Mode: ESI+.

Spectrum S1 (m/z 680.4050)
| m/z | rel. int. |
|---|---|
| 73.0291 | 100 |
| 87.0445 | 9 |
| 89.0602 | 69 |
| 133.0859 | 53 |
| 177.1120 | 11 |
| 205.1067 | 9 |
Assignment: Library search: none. No formula scored well. Small ions: 133.0859 C6H13O3+, 89.0602 C4H9O2+, 87.0445 C4H7O2+, 73.0291 C3H5O2+. It comes off at 8.4 min.

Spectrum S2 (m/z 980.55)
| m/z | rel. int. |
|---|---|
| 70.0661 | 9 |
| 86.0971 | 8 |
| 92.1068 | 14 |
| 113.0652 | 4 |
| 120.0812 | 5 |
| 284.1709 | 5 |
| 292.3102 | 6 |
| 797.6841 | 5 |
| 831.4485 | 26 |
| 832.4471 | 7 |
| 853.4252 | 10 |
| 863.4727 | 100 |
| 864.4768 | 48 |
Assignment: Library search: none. No formula scored well. Small ions: 120.0812 C8H10N+, 86.0971 C5H12N+. It comes off at 8.4 min.

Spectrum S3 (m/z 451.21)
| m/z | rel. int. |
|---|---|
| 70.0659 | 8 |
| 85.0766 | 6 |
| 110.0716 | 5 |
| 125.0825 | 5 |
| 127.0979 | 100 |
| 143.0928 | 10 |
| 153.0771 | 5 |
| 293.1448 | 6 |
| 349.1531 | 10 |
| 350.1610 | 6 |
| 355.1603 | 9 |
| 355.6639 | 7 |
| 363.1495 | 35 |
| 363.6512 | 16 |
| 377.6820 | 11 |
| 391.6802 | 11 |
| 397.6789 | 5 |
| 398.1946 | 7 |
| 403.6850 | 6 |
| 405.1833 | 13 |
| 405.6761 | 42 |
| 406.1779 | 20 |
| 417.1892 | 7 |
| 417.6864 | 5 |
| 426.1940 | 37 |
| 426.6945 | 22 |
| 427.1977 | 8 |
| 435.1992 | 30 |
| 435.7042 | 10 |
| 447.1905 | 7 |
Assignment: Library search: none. No formula scored well. Small ions: 153.0771 C6H9N4O+, 143.0928 C5H11N4O+, 127.0979 C5H11N4+, 125.0825 C5H9N4+, 85.0766 C4H9N2+. It comes off at 8.4 min.

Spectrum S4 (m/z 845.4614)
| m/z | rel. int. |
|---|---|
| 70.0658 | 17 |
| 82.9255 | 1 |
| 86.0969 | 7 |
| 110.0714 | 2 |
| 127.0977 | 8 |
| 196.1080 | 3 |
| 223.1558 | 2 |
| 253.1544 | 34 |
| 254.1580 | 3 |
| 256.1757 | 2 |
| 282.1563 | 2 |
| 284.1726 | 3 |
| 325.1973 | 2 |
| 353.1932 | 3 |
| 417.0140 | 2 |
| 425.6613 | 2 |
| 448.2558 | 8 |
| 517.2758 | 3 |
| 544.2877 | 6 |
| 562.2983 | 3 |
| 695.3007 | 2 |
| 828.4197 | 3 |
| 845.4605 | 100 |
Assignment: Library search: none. No formula scored well. Small ions: 127.0977 C5H11N4+, 110.0714 C5H8N3+, 86.0969 C5H12N+, 70.0658 C4H8N+. It comes off at 8.4 min.

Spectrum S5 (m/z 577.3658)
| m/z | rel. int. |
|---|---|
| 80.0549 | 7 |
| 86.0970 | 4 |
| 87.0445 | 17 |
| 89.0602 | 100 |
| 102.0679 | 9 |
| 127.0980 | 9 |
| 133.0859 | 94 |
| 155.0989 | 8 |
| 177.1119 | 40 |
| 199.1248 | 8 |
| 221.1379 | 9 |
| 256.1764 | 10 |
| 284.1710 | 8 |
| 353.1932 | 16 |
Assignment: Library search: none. No formula scored well. Small ions: 133.0859 C6H13O3+, 127.0980 C5H11N4+, 89.0602 C4H9O2+, 87.0445 C4H7O2+. It comes off at 8.5 min.

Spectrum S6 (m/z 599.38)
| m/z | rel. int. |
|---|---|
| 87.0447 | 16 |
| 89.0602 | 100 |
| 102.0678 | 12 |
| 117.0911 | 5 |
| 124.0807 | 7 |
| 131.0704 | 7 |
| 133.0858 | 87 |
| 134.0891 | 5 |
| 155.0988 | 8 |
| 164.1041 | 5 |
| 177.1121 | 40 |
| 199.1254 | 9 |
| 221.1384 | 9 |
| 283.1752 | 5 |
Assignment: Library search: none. No formula scored well. Small ions: 133.0858 C6H13O3+, 131.0704 C6H11O3+, 117.0911 C6H13O2+, 89.0602 C4H9O2+, 87.0447 C4H7O2+. It comes off at 8.5 min.

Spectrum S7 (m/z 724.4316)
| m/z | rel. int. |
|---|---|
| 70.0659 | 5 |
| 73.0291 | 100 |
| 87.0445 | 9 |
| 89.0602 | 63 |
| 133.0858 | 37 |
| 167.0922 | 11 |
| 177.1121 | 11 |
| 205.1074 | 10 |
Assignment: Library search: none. No formula scored well. Small ions: 167.0922 C6H15O5+, 133.0858 C6H13O3+, 89.0602 C4H9O2+, 87.0445 C4H7O2+, 73.0291 C3H5O2+. It comes off at 8.5 min.

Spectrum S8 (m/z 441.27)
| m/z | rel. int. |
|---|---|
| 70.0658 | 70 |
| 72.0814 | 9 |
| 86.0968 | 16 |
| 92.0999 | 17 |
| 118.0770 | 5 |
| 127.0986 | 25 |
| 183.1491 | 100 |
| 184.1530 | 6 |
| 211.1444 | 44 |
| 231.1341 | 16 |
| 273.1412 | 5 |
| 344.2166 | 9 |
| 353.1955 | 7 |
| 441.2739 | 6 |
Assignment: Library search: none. No formula scored well. Small ions: 127.0986 C5H11N4+, 86.0968 C5H12N+, 72.0814 C4H10N+, 70.0658 C4H8N+. It comes off at 8.5 min.

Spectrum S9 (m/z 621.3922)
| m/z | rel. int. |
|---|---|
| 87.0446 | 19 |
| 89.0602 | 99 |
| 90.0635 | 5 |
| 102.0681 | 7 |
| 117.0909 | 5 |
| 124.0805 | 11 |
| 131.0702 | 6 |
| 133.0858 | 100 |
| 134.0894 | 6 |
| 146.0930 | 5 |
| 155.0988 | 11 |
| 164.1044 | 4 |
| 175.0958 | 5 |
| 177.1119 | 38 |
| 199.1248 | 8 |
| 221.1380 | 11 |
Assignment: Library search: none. No formula scored well. Small ions: 133.0858 C6H13O3+, 131.0702 C6H11O3+, 117.0909 C6H13O2+, 89.0602 C4H9O2+, 87.0446 C4H7O2+. It comes off at 8.5 min.

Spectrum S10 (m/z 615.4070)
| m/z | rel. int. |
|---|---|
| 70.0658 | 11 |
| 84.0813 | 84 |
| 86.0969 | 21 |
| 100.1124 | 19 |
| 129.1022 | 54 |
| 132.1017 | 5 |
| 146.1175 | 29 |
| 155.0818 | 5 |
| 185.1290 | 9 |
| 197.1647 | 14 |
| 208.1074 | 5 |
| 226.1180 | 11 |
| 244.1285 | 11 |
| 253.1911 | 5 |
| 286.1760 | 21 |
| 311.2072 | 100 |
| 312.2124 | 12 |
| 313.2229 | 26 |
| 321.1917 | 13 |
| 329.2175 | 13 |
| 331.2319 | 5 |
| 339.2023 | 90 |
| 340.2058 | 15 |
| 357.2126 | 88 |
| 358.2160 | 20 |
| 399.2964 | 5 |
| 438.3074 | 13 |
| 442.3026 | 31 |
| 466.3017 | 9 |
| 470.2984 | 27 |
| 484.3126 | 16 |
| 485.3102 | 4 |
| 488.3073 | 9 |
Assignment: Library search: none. No formula scored well. Small ions: 155.0818 C7H11N2O2+, 129.1022 C6H13N2O+, 100.1124 C6H14N+, 86.0969 C5H12N+, 84.0813 C5H10N+, 70.0658 C4H8N+. It comes off at 8.5 min.

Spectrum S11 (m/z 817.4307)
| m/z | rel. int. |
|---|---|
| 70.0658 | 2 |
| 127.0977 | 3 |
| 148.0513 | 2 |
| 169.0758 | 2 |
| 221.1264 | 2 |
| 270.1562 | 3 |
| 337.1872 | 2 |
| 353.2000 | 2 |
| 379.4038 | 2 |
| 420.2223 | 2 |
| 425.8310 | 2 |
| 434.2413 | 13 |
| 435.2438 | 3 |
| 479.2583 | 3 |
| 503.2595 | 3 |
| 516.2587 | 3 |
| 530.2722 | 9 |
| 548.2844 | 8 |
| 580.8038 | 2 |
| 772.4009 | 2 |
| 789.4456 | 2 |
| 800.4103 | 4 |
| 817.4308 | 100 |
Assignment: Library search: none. No formula scored well. Small ions: 127.0977 C5H11N4+, 70.0658 C4H8N+. It comes off at 8.5 min.

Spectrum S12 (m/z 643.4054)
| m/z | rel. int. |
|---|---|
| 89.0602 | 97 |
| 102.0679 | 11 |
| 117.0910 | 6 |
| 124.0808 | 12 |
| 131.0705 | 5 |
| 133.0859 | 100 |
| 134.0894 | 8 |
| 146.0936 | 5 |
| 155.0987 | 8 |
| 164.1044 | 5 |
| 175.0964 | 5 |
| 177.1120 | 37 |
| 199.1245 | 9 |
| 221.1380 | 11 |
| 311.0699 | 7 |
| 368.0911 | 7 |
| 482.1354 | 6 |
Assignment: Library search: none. No formula scored well. Small ions: 133.0859 C6H13O3+, 117.0910 C6H13O2+, 89.0602 C4H9O2+. It comes off at 8.5 min.

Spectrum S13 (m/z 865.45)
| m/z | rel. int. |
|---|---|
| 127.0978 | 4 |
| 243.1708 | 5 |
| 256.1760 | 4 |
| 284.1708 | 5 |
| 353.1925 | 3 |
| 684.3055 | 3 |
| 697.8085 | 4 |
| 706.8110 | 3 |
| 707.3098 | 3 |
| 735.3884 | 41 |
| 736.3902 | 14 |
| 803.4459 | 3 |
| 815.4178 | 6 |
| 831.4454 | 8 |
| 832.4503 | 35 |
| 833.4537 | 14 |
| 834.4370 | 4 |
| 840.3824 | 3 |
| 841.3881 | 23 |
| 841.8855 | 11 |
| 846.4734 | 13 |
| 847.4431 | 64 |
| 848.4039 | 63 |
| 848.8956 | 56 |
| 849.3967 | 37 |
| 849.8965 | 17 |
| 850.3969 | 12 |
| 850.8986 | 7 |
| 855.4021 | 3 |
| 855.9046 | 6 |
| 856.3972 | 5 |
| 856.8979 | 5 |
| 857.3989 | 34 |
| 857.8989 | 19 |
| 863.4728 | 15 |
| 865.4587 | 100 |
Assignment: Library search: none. No formula scored well. Small ions: 127.0978 C5H11N4+. It comes off at 8.5 min.

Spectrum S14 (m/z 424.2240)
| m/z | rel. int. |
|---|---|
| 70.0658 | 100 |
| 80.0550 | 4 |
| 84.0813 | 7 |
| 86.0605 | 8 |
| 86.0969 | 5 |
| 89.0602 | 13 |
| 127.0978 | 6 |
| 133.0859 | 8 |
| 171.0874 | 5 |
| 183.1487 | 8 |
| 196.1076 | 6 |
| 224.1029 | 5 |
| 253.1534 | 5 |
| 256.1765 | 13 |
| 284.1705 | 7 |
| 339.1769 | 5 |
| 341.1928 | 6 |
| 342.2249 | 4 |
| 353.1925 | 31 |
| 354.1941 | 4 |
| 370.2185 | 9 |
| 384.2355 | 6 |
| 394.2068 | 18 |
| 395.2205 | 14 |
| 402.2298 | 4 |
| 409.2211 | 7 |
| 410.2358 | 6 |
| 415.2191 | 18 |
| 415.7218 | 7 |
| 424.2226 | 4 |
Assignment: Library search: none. No formula scored well. Small ions: 133.0859 C6H13O3+, 127.0978 C5H11N4+, 89.0602 C4H9O2+, 86.0605 C4H8NO+, 84.0813 C5H10N+, 70.0658 C4H8N+. It comes off at 8.5 min.

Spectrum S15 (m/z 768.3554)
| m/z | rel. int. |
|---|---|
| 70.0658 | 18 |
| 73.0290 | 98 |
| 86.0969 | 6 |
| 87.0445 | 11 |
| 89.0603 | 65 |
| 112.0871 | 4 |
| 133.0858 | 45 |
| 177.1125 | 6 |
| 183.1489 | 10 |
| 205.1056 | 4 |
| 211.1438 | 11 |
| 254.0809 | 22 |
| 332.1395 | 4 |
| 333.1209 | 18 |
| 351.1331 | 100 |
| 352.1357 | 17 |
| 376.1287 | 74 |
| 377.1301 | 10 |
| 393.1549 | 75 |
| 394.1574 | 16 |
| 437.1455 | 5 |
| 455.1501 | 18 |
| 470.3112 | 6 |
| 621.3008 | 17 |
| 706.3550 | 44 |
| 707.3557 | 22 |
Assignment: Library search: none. No formula scored well. Small ions: 133.0858 C6H13O3+, 89.0603 C4H9O2+, 87.0445 C4H7O2+, 86.0969 C5H12N+, 73.0290 C3H5O2+, 70.0658 C4H8N+. It comes off at 8.6 min.

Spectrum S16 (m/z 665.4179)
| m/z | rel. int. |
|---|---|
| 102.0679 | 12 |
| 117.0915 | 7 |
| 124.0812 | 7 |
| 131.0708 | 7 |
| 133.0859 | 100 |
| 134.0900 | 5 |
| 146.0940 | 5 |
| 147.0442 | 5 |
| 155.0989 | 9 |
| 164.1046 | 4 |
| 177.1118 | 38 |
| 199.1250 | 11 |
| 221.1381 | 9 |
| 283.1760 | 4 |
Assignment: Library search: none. No formula scored well. Small ions: 133.0859 C6H13O3+, 131.0708 C6H11O3+, 117.0915 C6H13O2+. It comes off at 8.6 min.

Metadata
Species: Theonella swinhoei
Acquired on: Q Exactive
Preparation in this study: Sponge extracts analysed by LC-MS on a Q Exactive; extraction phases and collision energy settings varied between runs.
Sample metadata: material: sponge tissue
Data set: Theonella swinhoei (white chemotype)
